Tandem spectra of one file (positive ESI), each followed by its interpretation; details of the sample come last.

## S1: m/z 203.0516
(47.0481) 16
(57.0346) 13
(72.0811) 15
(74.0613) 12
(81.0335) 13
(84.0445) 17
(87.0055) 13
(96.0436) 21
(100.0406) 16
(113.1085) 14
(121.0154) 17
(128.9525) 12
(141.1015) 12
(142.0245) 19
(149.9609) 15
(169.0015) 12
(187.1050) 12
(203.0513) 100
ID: Ion formula probably C6H12NaO6+. This scan alone may not settle the call. Some main peaks are unassigned, so the spectrum may be mixed. Eluted at 1.6 min.

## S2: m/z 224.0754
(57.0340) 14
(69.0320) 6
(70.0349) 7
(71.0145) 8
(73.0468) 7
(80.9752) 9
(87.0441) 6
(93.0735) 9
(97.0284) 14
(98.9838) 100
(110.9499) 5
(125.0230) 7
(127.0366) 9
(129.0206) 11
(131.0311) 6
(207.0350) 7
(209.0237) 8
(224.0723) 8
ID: Ion formula C7H14NO7+; adduct and structure open. This ion alone may not settle the call. Some main peaks are unassigned, so the spectrum may be mixed. Eluted at 1.6 min.

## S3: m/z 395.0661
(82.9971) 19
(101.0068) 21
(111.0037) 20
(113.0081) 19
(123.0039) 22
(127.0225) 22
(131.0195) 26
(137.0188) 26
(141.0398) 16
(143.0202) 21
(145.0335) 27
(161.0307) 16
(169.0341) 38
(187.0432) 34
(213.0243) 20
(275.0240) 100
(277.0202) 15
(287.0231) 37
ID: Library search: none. Candidate ion formulas, none certain: C14H16N2NaO10+ 0.11. Eluted at 1.4 min.

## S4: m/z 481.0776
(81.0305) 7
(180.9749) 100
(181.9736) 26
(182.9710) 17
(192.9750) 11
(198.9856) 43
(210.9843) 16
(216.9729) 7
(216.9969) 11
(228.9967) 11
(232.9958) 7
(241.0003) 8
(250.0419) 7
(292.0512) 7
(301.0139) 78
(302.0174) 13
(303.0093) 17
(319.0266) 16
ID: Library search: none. No formula scored well. Precursor loses C6H10O5 to 319.0266, C6H12O6 to 301.0139. Eluted at 1.5 min.

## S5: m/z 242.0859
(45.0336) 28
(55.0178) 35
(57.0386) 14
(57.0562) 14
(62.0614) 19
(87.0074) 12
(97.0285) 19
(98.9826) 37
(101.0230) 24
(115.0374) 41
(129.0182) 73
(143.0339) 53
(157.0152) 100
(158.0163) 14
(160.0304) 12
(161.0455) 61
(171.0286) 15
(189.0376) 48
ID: C7H16NO8+; most likely C7H12O8 as [M+NH4]+. No structure assigned. Confidence 0.93. Eluted at 1.6 min.
Assigned peaks: m/z 45.0336 C2H5O+ | m/z 55.0178 C3H3O+ | m/z 87.0074 C3H3O3+ | m/z 97.0285 C5H5O2+ | m/z 101.0230 C4H5O3+ | m/z 115.0374 C5H7O3+ | m/z 129.0182 C5H5O4+ | m/z 143.0339 C6H7O4+ loss of CH9NO4 | m/z 171.0286 C7H7O5+ loss of H9NO3 | m/z 189.0376 C7H9O6+ loss of 2 H2O + NH3

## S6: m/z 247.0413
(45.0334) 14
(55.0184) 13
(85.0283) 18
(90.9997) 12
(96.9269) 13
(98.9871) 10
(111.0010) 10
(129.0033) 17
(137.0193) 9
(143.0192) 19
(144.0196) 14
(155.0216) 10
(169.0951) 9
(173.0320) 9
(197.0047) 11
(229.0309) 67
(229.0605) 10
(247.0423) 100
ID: Ion formula probably C7H12NaO8+. This scan alone may not settle the call. Confidence 0.76. Eluted at 1.4 min.
Assigned peaks: m/z 45.0334 C2H5O+ | m/z 55.0184 C3H3O+ | m/z 85.0283 C4H5O2+ | m/z 129.0033 CH5O7+ | m/z 143.0192 C2H7O7+ | m/z 229.0309 C7H10NaO7+ loss of H2O | m/z 247.0423 precursor

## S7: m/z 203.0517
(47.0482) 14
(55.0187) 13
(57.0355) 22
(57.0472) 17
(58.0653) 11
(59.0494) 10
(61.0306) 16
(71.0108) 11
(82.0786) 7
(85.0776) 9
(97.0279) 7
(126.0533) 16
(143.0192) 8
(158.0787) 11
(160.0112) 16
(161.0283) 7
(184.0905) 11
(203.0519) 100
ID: Ion formula probably C6H12NaO6+. This scan alone may not settle the call. Eluted at 1.6 min.

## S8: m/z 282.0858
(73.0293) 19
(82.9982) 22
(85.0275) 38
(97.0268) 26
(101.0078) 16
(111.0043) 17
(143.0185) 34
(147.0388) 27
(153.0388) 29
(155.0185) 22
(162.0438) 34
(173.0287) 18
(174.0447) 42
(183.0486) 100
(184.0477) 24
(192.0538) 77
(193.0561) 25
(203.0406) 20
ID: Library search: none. No formula scored well. Small ions: 73.0293 C3H5O2+. Eluted at 1.6 min.

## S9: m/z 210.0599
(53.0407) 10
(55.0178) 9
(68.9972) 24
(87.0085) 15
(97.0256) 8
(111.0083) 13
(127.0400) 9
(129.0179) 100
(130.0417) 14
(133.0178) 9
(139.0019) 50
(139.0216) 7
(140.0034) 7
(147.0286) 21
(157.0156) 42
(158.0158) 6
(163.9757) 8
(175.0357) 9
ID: [M+NH4]+ of C6H8O7, probably Citric acid, O=C(O)CC(O)(CC(=O)O)C(=O)O. Confidence 0.80. Eluted at 1.7 min.
Assigned peaks: m/z 55.0178 C3H3O+ | m/z 68.9972 C3HO2+ | m/z 87.0085 C3H3O3+ | m/z 111.0083 C5H3O3+ loss of CH9NO4 | m/z 129.0179 C5H5O4+ loss of CH7NO3 | m/z 147.0286 C5H7O5+ loss of CH5NO2
Structure candidates for C6H8O7 [M+NH4]+, most likely first: Citric acid, O=C(O)CC(O)(CC(=O)O)C(=O)O, p=80% | not listed, p=20%

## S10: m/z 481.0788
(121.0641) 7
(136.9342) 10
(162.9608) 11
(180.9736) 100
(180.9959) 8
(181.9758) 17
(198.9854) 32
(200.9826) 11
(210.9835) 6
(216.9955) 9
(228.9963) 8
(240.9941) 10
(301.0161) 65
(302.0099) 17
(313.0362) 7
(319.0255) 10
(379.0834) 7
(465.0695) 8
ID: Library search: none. No formula scored well. Precursor loses C6H10O5 to 319.0255, C6H12O6 to 301.0161. Eluted at 1.5 min.

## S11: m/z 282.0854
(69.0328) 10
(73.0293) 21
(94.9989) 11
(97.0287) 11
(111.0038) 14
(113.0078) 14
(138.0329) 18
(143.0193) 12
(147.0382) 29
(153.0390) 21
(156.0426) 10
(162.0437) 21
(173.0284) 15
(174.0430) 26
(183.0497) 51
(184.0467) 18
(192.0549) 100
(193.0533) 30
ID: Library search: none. No formula scored well. Small ions: 73.0293 C3H5O2+. Eluted at 1.5 min.

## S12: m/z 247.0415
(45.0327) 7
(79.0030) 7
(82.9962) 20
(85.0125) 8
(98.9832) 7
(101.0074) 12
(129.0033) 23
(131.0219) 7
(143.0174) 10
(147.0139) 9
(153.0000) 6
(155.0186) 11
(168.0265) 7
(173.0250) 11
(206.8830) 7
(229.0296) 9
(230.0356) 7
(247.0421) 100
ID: Ion formula probably C7H12NaO8+. This scan alone may not settle the call. Eluted at 1.4 min.

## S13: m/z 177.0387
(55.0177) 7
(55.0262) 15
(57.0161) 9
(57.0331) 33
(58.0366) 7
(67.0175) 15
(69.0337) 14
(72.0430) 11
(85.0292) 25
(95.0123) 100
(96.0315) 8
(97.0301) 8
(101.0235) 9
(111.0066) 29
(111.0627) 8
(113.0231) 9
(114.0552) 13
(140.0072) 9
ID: Tentatively Ascorbic acid, O=C1OC(C(O)CO)C(O)=C1O or a related isomer (C6H8O6, [M+H]+). Likely class: Dihydrofurans. Confidence 0.63. Eluted at 1.7 min.
Assigned peaks: m/z 55.0177 C3H3O+ | m/z 57.0331 C3H5O+ | m/z 67.0175 C4H3O+ | m/z 69.0337 C4H5O+ | m/z 85.0292 C4H5O2+ loss of C2H4O4 | m/z 95.0123 C5H3O2+ loss of CH6O4 | m/z 101.0235 C4H5O3+ loss of C2H4O3 | m/z 111.0066 C5H3O3+ loss of CH6O3 | m/z 113.0231 C5H5O3+ loss of CH2O2 + H2O
Structure candidates for C6H8O6 [M+H]+, most likely first: Ascorbic acid, O=C1OC(C(O)CO)C(O)=C1O, p=47% | 3,4,5-trihydroxy-2-(hydroxymethyl)-2,3-dihydropyran-6-one, O=C1OC(CO)C(O)C(O)=C1O, p=19% | 2-hydroxy-2,5-bis(hydroxymethyl)oxolane-3,4-dione, O=C1C(=O)C(O)(CO)OC1CO, p=8% | not listed, p=26%

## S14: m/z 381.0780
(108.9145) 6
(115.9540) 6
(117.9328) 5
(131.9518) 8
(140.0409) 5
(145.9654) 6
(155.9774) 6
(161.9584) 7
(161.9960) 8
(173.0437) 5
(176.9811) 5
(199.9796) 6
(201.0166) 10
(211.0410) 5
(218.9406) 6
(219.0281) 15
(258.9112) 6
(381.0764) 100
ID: Ion formula probably C15H18NaO10+. This scan alone may not settle the call. Eluted at 1.5 min.

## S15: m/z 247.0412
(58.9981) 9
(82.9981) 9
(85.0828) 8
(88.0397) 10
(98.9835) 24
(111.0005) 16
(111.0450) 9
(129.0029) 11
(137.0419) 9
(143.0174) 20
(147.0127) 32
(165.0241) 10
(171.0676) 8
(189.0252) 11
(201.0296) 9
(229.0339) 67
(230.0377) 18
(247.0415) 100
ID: Ion formula probably C7H12NaO8+. This scan alone may not settle the call. Eluted at 1.4 min.

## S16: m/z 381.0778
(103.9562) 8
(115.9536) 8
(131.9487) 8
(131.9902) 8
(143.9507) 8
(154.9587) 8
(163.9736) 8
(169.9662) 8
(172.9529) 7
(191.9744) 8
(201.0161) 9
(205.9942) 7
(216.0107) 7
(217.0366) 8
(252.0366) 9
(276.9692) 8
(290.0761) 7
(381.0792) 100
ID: Ion formula probably C15H18NaO10+. This scan alone may not settle the call. Eluted at 1.5 min.

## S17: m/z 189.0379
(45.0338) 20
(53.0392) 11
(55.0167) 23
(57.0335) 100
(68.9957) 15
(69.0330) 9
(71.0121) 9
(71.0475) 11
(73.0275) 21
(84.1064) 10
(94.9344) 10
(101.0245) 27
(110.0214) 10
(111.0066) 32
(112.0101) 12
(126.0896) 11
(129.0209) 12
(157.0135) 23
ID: C7H9O6+; most likely C7H8O6 as [M+H]+. No structure assigned. Confidence 0.89. Eluted at 1.6 min.
Assigned peaks: m/z 45.0338 C2H5O+ | m/z 53.0392 C4H5+ | m/z 55.0167 C3H3O+ | m/z 57.0335 C3H5O+ | m/z 68.9957 C3HO2+ | m/z 69.0330 C4H5O+ | m/z 71.0121 C3H3O2+ | m/z 73.0275 C3H5O2+ | m/z 111.0066 C5H3O3+ loss of C2H6O3 | m/z 157.0135 C6H5O5+ loss of CH4O
Structure candidates for C7H8O6 [M+H]+, most likely first: 5-(1-hydroxy-2-methoxyethyl)oxolane-2,3,4-trione, COCC(O)C1OC(=O)C(=O)C1=O, p=5% | COC1=C(O)C(=O)OC1C(=O)CO (in silico), p=4% | COC(=O)C1OC(=O)C(O)=C1OC (in silico), p=4% | not listed, p=87%

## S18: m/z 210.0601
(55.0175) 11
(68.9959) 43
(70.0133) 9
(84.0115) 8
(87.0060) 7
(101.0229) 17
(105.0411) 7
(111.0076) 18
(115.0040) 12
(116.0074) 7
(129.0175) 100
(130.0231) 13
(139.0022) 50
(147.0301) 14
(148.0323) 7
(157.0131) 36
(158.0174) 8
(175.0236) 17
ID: [M+NH4]+ of C6H8O7, probably Citric acid, O=C(O)CC(O)(CC(=O)O)C(=O)O. Confidence 0.80. Eluted at 1.7 min.
Assigned peaks: m/z 55.0175 C3H3O+ | m/z 68.9959 C3HO2+ | m/z 101.0229 C4H5O3+ | m/z 111.0076 C5H3O3+ loss of CH9NO4 | m/z 129.0175 C5H5O4+ loss of CH7NO3 | m/z 157.0131 C6H5O5+ loss of 2 H2O + NH3 | m/z 175.0236 C6H7O6+ loss of H2O + NH3
Structure candidates for C6H8O7 [M+NH4]+, most likely first: Citric acid, O=C(O)CC(O)(CC(=O)O)C(=O)O, p=80% | not listed, p=20%

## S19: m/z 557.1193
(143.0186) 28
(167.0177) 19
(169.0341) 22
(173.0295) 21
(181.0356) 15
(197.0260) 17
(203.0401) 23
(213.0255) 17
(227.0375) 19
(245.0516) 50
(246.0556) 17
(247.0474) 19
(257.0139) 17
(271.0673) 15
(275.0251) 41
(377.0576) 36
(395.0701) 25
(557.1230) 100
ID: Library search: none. No formula scored well. Precursor loses C6H10O5 to 395.0701, C6H12O6 to 377.0576. Eluted at 1.4 min.

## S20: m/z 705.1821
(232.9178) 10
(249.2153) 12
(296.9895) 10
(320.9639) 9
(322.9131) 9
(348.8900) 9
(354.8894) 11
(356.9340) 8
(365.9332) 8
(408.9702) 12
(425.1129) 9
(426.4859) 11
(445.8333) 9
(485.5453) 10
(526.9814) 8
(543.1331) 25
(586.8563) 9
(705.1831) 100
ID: Ion formula probably C27H38NaO20+. This scan alone may not settle the call. Confidence 0.81. Eluted at 1.5 min.
Assigned peaks: m/z 354.8894 CNaO20+ | m/z 425.1129 C12H25O16+ | m/z 705.1831 precursor

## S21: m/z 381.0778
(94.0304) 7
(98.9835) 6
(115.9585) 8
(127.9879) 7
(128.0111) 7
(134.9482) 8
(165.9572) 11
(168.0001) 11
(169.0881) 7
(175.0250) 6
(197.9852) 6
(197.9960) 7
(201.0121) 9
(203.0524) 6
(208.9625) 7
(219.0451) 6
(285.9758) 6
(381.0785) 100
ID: Ion formula probably C15H18NaO10+. This scan alone may not settle the call. Eluted at 1.5 min.

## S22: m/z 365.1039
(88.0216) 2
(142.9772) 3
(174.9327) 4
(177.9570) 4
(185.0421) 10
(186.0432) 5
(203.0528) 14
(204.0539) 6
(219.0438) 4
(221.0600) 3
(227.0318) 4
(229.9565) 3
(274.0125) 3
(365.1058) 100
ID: C12H22NaO11+; most likely C12H22O11 as [M+Na]+. No structure assigned. Eluted at 1.8 min.

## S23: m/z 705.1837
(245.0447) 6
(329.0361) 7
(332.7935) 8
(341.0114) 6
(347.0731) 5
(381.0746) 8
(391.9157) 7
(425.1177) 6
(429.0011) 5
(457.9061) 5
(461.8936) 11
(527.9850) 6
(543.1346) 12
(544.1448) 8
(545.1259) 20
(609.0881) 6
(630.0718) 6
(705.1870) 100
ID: Ion formula probably C27H38NaO20+. Confidence 0.57. Eluted at 1.5 min.
Assigned peaks: m/z 245.0447 C13H9O5+ | m/z 429.0011 C8H13O20+ | m/z 705.1870 precursor

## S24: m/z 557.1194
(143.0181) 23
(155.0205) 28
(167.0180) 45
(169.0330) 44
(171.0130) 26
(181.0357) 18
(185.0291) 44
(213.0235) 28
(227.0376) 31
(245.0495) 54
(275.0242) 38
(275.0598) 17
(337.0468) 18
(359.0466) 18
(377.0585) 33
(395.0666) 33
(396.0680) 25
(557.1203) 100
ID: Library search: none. No formula scored well. Precursor loses C6H10O5 to 395.0666, C6H12O6 to 377.0585. Eluted at 1.4 min.

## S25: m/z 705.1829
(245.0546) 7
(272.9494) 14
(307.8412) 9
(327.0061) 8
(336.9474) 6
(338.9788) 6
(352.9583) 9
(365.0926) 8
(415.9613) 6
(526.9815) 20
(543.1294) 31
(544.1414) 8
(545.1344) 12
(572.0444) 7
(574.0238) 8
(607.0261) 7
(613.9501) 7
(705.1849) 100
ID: Ion formula probably C27H38NaO20+. This scan alone may not settle the call. Confidence 0.81. Eluted at 1.5 min.
Assigned peaks: m/z 336.9474 C3H6NaO17+ | m/z 352.9583 C7H6NaO15+ | m/z 543.1294 C21H28NaO15+ | m/z 705.1849 precursor

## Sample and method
Sample origin: Nepenthes x ventrata
MS platform: Bruker Daltonics maXis series
Preparation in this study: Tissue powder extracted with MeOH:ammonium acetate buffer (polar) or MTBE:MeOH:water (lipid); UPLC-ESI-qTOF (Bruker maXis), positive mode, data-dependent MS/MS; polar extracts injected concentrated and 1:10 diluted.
Method: concentrated injection, positive mode
Extract: polar (methanol buffer)
Treatment: fed Drosophila melanogaster
Material: pitcher tissue
Time: 72 h
Data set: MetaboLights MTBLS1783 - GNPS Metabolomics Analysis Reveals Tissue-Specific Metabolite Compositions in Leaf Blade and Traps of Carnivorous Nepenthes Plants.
